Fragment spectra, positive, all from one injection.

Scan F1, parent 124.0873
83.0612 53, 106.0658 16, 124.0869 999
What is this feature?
Best ion formula, uncertain: C6H10N3+. This scan alone may not settle the call. It comes off at 575 s.
Fragment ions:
  83.0612 = C4H7N2+ (loss of C2H3N)
  124.0869 = C6H10N3+ precursor

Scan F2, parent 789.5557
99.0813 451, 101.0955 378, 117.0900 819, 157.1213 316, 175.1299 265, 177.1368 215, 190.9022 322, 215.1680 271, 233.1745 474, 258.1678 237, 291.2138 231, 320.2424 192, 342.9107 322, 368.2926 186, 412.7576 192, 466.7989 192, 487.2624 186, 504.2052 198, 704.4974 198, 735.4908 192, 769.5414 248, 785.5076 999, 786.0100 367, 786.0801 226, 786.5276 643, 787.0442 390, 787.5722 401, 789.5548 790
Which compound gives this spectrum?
Fragments with one fitting formula: 99.0813 C6H11O+. No confident formula. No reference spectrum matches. It comes off at 567 s.

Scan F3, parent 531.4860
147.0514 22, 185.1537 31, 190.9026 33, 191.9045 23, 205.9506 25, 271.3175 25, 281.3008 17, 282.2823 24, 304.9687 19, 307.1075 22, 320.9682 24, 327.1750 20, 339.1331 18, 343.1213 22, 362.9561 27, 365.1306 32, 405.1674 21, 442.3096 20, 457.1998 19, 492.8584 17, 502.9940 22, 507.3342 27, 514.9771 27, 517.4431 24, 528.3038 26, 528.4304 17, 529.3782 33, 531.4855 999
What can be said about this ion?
Best ion formula, uncertain: C32H64N2NaO2+. Another ion of the same compound would help confirm this. It comes off at 581 s.

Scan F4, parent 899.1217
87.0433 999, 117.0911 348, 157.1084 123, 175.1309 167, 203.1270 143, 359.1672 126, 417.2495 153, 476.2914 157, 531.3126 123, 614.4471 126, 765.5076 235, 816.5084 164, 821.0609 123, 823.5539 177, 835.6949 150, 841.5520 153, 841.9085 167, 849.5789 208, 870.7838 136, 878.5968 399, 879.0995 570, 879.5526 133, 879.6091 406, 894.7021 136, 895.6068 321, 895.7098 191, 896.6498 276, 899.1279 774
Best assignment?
Fragments with one fitting formula: 117.0911 C6H13O2+, 87.0433 C4H7O2+. No confident formula. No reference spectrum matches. It comes off at 573 s.

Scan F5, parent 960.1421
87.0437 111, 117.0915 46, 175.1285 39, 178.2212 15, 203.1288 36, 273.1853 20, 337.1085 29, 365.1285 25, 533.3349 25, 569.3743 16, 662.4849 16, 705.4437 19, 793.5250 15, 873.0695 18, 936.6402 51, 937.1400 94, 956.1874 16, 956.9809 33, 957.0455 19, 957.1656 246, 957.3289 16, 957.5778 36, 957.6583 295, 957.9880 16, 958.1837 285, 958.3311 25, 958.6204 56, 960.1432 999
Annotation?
Fragments with one fitting formula: 117.0915 C6H13O2+, 87.0437 C4H7O2+. No confident formula. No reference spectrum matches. It comes off at 588 s.

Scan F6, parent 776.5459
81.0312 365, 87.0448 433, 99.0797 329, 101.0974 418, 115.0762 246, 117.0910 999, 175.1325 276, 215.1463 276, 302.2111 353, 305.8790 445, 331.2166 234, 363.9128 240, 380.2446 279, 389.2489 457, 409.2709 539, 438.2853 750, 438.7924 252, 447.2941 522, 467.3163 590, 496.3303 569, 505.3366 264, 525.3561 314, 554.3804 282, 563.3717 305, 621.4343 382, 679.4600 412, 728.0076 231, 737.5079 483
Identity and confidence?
Fragments with one fitting formula: 117.0910 C6H13O2+, 87.0448 C4H7O2+. No confident formula. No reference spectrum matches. It comes off at 584 s.

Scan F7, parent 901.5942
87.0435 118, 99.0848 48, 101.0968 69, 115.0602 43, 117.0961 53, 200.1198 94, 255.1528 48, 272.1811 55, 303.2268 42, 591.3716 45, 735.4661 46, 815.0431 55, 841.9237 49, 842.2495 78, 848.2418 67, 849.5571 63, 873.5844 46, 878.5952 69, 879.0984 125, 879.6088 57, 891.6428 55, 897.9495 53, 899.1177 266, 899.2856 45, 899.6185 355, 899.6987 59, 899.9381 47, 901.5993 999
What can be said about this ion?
Fragments with one fitting formula: 101.0968 C6H13O+, 87.0435 C4H7O2+. No confident formula. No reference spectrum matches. It comes off at 567 s.

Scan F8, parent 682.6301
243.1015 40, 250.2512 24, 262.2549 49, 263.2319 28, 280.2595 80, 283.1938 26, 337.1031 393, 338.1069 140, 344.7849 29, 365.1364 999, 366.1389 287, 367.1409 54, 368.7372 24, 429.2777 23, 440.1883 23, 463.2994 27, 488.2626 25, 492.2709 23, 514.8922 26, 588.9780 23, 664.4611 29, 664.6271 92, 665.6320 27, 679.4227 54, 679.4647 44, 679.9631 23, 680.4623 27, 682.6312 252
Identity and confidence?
Ion formula C42H84NO5+; adduct and structure open. It comes off at 583 s.

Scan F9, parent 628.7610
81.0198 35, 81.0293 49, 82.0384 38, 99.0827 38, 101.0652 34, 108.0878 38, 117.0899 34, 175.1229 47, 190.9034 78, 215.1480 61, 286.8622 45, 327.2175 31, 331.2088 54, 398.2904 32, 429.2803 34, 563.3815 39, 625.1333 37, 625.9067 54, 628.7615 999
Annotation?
Reads as inorganic or metal-containing ion. This scan alone may not settle the call. It comes off at 570 s.

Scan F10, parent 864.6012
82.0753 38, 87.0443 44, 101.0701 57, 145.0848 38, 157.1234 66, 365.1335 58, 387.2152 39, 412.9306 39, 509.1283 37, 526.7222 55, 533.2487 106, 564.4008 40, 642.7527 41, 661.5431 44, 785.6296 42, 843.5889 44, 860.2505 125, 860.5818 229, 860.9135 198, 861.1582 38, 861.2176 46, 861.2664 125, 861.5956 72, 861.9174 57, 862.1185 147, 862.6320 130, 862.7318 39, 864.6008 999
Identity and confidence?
Fragments with one fitting formula: 101.0701 C4H9N2O+, 87.0443 C4H7O2+. No confident formula. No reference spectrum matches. It comes off at 590 s.

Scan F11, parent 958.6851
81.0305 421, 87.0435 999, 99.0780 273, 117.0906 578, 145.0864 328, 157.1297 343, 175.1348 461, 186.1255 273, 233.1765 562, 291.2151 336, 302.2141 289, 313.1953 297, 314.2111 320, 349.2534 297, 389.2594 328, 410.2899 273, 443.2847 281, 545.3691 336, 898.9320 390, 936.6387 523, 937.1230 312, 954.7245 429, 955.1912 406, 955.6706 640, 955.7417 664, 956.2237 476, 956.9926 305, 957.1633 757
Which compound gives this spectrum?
Fragments with one fitting formula: 145.0864 C7H13O3+, 87.0435 C4H7O2+. No confident formula. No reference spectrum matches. It comes off at 586 s.

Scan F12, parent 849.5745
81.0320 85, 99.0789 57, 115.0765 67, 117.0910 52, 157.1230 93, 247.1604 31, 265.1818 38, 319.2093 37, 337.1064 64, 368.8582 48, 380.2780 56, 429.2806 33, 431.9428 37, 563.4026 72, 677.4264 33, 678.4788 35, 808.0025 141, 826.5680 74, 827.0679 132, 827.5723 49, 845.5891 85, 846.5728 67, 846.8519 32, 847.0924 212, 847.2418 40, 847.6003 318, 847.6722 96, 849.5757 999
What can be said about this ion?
Fragments with one fitting formula: 157.1230 C9H17O2+, 117.0910 C6H13O2+. No confident formula. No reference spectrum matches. It comes off at 587 s.

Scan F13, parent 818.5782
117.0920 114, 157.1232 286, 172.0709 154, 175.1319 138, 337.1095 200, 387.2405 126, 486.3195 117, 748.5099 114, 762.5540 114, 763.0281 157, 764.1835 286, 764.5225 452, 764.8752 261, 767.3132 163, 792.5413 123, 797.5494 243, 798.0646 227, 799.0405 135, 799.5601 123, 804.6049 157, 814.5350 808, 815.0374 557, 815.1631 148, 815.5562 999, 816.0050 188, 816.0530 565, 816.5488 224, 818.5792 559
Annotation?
Fragments with one fitting formula: 172.0709 C6H10N3O3+. No confident formula. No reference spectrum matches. It comes off at 578 s.

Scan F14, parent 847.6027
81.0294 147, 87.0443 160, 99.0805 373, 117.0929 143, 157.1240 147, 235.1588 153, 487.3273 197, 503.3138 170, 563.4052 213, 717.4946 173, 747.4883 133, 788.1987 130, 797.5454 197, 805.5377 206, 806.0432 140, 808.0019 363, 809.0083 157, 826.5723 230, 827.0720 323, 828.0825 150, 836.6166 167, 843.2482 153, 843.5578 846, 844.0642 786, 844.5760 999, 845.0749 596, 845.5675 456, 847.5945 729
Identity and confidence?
Fragments with one fitting formula: 99.0805 C6H11O+, 87.0443 C4H7O2+. No confident formula. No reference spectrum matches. It comes off at 587 s.

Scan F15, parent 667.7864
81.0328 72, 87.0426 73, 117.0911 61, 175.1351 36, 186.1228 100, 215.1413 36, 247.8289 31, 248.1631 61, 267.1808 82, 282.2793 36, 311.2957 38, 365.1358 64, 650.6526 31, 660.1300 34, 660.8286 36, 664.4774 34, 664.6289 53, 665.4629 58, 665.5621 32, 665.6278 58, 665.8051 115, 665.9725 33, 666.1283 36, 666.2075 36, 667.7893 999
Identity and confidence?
Reads as inorganic or metal-containing ion. This scan alone may not settle the call. It comes off at 594 s.

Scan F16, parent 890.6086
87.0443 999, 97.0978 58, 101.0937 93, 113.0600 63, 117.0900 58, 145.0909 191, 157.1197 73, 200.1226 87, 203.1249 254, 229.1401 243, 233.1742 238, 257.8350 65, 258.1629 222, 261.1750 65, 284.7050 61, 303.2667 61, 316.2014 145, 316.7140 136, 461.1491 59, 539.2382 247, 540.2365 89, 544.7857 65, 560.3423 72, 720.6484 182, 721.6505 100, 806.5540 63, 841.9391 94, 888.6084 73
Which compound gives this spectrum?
Fragments with one fitting formula: 113.0600 C6H9O2+, 87.0443 C4H7O2+. No confident formula. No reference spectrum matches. It comes off at 572 s.

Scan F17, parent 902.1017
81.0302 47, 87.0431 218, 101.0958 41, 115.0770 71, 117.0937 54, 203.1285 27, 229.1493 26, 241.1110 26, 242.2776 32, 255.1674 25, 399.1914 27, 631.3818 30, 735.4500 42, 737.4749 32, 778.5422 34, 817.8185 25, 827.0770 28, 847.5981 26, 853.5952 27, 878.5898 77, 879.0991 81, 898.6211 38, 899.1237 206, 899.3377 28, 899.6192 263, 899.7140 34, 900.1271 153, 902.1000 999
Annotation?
Fragments with one fitting formula: 87.0431 C4H7O2+. No confident formula. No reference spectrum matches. It comes off at 568 s.

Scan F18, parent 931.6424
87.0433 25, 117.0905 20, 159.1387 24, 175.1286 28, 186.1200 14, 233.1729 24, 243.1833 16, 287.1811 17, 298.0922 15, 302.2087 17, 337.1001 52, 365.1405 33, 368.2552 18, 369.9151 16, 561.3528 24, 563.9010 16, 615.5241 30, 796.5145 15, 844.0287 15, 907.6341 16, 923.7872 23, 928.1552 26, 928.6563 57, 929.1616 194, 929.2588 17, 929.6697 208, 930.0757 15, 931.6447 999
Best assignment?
Fragments with one fitting formula: 159.1387 C9H19O2+, 87.0433 C4H7O2+. No confident formula. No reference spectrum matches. It comes off at 574 s.

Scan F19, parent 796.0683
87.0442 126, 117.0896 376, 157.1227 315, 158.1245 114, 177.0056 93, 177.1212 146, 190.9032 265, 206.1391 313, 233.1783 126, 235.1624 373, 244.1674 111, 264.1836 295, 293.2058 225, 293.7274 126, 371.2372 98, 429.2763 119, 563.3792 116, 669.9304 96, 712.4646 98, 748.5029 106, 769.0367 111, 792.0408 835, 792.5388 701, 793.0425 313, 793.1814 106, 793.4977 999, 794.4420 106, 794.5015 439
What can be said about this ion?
Fragments with one fitting formula: 157.1227 C9H17O2+, 87.0442 C4H7O2+. No confident formula. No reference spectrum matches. It comes off at 567 s.

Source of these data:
MS platform: maXis
This injection: run type: blank
Project: Danone fermentation study
Keywords: fecal, fermentation, fermented foods
